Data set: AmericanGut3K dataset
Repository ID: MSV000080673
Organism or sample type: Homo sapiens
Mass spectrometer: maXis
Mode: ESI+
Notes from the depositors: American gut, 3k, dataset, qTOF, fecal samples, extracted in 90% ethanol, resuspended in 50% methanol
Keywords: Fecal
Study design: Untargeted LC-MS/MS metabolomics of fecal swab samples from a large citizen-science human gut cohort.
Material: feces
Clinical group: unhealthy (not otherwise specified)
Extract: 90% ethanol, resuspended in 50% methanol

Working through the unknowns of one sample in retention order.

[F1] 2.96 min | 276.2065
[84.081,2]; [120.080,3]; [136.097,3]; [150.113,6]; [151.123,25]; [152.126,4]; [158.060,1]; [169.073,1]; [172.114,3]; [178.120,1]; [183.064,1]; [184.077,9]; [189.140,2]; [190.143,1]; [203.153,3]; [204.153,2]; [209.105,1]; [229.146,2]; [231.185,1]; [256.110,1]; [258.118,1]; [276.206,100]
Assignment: Fragments with one fitting formula: 151.123 C9H15N2+, 120.080 C8H10N+, 84.081 C5H10N+. No confident formula. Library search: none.

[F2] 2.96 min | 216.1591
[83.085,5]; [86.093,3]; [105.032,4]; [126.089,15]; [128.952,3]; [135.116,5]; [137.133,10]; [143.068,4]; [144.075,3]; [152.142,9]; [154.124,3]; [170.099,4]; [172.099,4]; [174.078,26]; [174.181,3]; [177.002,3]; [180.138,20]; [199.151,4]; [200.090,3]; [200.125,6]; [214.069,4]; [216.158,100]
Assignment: Tentative composition C11H22NO3+.

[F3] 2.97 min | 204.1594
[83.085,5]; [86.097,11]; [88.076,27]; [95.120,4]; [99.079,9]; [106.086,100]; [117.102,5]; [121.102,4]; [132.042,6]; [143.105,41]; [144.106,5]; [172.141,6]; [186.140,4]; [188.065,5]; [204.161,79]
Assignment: Fragments with one fitting formula: 106.086 C4H12NO2+, 88.076 C4H10NO+, 86.097 C5H12N+, 83.085 C6H11+. No confident formula. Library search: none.

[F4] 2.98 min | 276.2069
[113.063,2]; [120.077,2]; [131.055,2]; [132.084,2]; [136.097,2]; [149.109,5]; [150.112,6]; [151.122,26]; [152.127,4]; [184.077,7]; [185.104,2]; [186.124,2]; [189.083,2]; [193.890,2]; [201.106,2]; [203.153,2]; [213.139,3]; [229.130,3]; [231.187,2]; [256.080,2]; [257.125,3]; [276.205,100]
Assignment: Tentative composition C16H26N3O+. Confidence 0.57.
Peak formulas, by exact mass: m/z 151.122 C9H15N2+; m/z 203.153 C13H19N2+ loss of C3H7NO; m/z 213.139 C14H17N2+ loss of C2H9NO; m/z 276.205 precursor

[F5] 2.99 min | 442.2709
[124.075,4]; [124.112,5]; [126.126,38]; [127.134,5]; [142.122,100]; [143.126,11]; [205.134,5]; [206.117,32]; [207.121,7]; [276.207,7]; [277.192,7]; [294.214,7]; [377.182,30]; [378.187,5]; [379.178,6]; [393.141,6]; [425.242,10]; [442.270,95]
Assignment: Ion C25H36N3O4+, likely [M+H]+ of C25H35N3O4; structure open. This scan alone may not settle the call. Confidence 0.72.
Possible structures for C25H35N3O4 [M+H]+ (probability): 0.10 O=C(CCc1ccccc1O)NCCCCNCCCNC(=O)CCc1ccccc1O (in silico); 0.90 something else
Peak formulas, by exact mass: m/z 124.075 C7H10NO+; m/z 124.112 C8H14N+; m/z 126.126 C8H16N+; m/z 142.122 C8H16NO+; m/z 205.134 C12H17N2O+; m/z 206.117 C12H16NO2+; m/z 276.207 C16H26N3O+; m/z 425.242 C25H33N2O4+ loss of NH3; m/z 442.270 precursor

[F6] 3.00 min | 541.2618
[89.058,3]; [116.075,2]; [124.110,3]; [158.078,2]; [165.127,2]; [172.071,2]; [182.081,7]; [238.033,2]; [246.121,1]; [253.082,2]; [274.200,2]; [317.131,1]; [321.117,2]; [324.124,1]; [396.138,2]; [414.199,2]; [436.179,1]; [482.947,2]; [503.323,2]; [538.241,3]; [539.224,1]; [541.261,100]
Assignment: Tentative composition C22H46KO12+. This scan alone may not settle the call.

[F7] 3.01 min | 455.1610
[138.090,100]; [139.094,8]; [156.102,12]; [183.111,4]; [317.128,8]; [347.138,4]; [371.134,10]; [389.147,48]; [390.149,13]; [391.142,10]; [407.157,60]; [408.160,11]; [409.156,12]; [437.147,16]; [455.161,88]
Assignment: Neutral losses: CH2O2 to 409.156, CH4S to 407.157, CH2O2 + H2O to 391.142. Fragments with one fitting formula: 156.102 C8H14NO2+. Candidate ion formulas, none certain: C17H32N2O8PS+ (96% of fragment height); C22H28N2NaO5S+ (96% of fragment height). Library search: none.

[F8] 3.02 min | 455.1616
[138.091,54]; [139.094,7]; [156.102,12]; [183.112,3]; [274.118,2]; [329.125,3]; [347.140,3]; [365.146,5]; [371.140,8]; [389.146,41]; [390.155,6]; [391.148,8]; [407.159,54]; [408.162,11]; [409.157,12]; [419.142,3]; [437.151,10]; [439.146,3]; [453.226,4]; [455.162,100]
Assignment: Neutral losses: H2O to 437.151, CH2O2 to 409.157, CH4S to 407.159. Candidate ion formulas, none certain: C24H27N2O5S+ (90% of fragment height). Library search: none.

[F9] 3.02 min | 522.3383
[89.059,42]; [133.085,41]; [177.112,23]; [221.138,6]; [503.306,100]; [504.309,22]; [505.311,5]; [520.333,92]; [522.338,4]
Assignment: Tentatively undecaethylene glycol, OCCOCCOCCOCCOCCOCCOCCOCCOCCOCCOCCO (C22H46O12, [M+NH4]+). What was isolated is the M+2 isotope of that ion. Confidence 0.66.

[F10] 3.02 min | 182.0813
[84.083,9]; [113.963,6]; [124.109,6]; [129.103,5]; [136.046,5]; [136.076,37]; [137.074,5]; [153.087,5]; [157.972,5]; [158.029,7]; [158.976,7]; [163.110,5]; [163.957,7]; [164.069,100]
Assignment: Ion C9H12NO3+, likely [M+H]+ of C9H11NO3; structure open.

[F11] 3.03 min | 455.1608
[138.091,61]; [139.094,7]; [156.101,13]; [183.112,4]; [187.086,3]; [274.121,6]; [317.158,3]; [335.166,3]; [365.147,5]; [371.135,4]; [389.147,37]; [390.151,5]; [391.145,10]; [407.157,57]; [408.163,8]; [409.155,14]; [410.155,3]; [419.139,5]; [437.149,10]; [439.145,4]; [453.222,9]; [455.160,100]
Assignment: Neutral losses: H2O to 437.149, CH2O2 to 409.155, CH4S to 407.157, CH2O2 + H2O to 391.145. Candidate ion formulas, none certain: C17H32N2O8PS+ (86% of fragment height); C22H28N2NaO5S+ (86% of fragment height); C24H27N2O5S+ (88% of fragment height). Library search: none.

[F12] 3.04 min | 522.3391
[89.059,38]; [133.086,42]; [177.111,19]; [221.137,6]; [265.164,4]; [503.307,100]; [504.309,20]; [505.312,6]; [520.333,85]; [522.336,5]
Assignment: Tentatively undecaethylene glycol, OCCOCCOCCOCCOCCOCCOCCOCCOCCOCCOCCO (C22H46O12, [M+NH4]+). What was isolated is the M+2 isotope of that ion. Confidence 0.66.

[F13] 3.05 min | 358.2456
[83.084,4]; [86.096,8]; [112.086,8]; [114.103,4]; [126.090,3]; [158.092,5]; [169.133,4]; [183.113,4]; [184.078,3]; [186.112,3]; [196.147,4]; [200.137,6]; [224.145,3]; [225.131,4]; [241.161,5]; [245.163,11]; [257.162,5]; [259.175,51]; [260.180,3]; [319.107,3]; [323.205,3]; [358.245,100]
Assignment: Fragments with one fitting formula: 158.092 C6H12N3O2+, 112.086 C5H10N3+, 86.096 C5H12N+. No confident formula. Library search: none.

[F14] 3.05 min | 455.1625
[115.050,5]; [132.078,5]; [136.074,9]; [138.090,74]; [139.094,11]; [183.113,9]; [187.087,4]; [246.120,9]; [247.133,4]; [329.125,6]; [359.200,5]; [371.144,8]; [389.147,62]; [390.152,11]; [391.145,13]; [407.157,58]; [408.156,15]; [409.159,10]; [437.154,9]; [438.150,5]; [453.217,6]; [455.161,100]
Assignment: Neutral losses: CH4S to 407.157, CH2O2 + H2O to 391.145. Fragments with one fitting formula: 115.050 C4H7N2O2+. No confident formula. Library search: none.

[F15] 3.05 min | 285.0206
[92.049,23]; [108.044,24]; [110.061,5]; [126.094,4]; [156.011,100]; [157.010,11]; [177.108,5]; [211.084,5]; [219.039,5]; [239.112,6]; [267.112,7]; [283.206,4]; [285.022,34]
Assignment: Tentatively Sulfachloropyridazine, Nc1ccc(S(=O)(=O)Nc2ccc(Cl)nn2)cc1 (C10H9ClN4O2S, [M+H]+). Likely class: Benzene and substituted derivatives. This scan alone may not settle the call. Confidence 0.53.
Possible structures for C10H9ClN4O2S [M+H]+ (probability): 0.53 Sulfachloropyridazine, Nc1ccc(S(=O)(=O)Nc2ccc(Cl)nn2)cc1; 0.34 Sulfaclozine, Nc1ccc(S(=O)(=O)Nc2cncc(Cl)n2)cc1; 0.13 something else
Peak formulas, by exact mass: m/z 92.049 C6H6N+; m/z 108.044 C6H6NO+; m/z 156.011 C6H6NO2S+; m/z 285.022 precursor

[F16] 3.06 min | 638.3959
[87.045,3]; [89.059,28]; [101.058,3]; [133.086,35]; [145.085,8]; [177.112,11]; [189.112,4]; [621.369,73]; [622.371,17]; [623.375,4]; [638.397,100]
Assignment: Ion C27H60NO15+, likely [M+NH4]+ of C27H56O15; structure open. Likely class: Glycerolipids. Confidence 0.77.
Peak formulas, by exact mass: m/z 89.059 C4H9O2+; m/z 133.086 C6H13O3+; m/z 145.085 C7H13O3+; m/z 177.112 C8H17O4+; m/z 189.112 C9H17O4+; m/z 621.369 C27H57O15+ loss of NH3; m/z 638.397 precursor

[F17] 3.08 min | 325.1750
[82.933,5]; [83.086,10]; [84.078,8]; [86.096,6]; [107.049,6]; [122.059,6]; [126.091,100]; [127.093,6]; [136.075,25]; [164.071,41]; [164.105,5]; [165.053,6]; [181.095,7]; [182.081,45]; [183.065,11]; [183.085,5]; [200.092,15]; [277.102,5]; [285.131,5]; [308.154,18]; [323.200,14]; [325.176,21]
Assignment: Tentative composition C16H25N2O5+. Confidence 0.58.
Peak formulas, by exact mass: m/z 83.086 C6H11+; m/z 86.096 C5H12N+; m/z 107.049 C7H7O+; m/z 122.059 C7H8NO+; m/z 126.091 C7H12NO+; m/z 136.075 C8H10NO+; m/z 164.071 C9H10NO2+; m/z 165.053 C9H9O3+; m/z 182.081 C9H12NO3+; m/z 183.065 C9H11O4+; m/z 200.092 C9H14NO4+; m/z 325.176 precursor

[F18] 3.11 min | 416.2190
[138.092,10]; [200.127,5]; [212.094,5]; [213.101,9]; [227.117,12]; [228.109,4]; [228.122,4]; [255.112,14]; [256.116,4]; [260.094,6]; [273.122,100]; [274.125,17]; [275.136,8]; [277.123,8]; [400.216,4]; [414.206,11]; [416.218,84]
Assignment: Tentative composition C22H30N3O5+. Confidence 0.62.
Peak formulas, by exact mass: m/z 200.127 C10H18NO3+; m/z 213.101 C13H13N2O+; m/z 227.117 C14H15N2O+; m/z 255.112 C15H15N2O2+; m/z 273.122 C15H17N2O3+; m/z 277.123 C19H17O2+; m/z 416.218 precursor

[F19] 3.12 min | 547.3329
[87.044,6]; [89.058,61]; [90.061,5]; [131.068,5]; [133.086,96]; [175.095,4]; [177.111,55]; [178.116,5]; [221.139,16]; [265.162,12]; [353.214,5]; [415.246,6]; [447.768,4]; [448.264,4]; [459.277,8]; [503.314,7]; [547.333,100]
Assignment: Tentatively dodecaethylene glycol, OCCOCCOCCOCCOCCOCCOCCOCCOCCOCCOCCOCCO (C24H50O13, [M+H]+). Likely class: Organooxygen compounds. Confidence 0.70.
Possible structures for C24H50O13 [M+H]+ (probability): 0.70 dodecaethylene glycol, OCCOCCOCCOCCOCCOCCOCCOCCOCCOCCOCCOCCO; 0.30 something else
Peak formulas, by exact mass: m/z 87.044 C4H7O2+; m/z 133.086 C6H13O3+; m/z 175.095 C8H15O4+; m/z 177.111 C8H17O4+; m/z 265.162 C12H25O6+; m/z 353.214 C16H33O8+; m/z 459.277 C20H43O11+ loss of C4H8O2; m/z 547.333 precursor

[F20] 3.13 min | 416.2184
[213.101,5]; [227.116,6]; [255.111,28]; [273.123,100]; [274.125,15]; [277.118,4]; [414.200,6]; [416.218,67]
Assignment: Tentative composition C22H30N3O5+. Confidence 0.62.
Peak formulas, by exact mass: m/z 213.101 C13H13N2O+; m/z 227.116 C14H15N2O+; m/z 255.111 C15H15N2O2+; m/z 273.123 C15H17N2O3+; m/z 277.118 C14H17N2O4+; m/z 416.218 precursor

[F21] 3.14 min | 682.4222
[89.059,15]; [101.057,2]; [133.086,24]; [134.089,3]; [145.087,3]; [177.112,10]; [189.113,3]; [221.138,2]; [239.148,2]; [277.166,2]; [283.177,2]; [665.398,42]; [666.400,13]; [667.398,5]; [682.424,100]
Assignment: Ion C29H64NO16+, likely [M+NH4]+ of C29H60O16; structure open.

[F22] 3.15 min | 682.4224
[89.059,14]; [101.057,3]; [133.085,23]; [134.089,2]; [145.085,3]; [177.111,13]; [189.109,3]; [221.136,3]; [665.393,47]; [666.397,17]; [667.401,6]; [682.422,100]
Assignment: Ion C29H64NO16+, likely [M+NH4]+ of C29H60O16; structure open. Confidence 0.75.
Possible structures for C29H60O16 [M+NH4]+ (probability): 0.11 OCCOCCOCCOCCOCCOCCOCCOCC(O)COCCOCCOCCOCCOCCOCCO (in silico); 0.89 something else
Peak formulas, by exact mass: m/z 89.059 C4H9O2+; m/z 133.085 C6H13O3+; m/z 145.085 C7H13O3+; m/z 177.111 C8H17O4+; m/z 665.393 C29H61O16+ loss of NH3; m/z 682.422 precursor
